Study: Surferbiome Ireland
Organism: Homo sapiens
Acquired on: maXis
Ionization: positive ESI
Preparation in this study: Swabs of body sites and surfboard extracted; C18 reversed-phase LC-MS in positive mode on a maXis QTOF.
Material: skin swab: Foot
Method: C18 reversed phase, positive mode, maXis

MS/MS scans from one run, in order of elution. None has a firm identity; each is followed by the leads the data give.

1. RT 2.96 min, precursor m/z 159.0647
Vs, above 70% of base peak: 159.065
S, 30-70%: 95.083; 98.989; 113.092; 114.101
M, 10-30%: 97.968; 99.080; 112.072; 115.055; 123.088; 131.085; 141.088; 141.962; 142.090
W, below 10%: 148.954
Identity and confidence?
Best ion formula, uncertain: C7H11O4+. This scan alone may not settle the call. Some main peaks are unassigned, so the spectrum may be mixed.

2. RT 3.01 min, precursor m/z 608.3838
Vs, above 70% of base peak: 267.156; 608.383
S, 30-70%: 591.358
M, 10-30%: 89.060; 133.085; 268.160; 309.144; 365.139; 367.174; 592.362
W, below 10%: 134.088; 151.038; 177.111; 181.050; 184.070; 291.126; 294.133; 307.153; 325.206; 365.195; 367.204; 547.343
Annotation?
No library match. No confident formula. Mass differences fit NH3 to 591.358. By mass alone: 89.060 C4H9O2+.

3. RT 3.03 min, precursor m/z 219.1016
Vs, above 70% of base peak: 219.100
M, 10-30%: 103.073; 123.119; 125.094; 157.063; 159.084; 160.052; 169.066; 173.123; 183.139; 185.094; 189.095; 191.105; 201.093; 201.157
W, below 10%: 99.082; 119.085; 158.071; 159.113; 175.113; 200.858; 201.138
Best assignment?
C13H15O3+; most likely C13H14O3 as [M+H]+. No structure assigned.
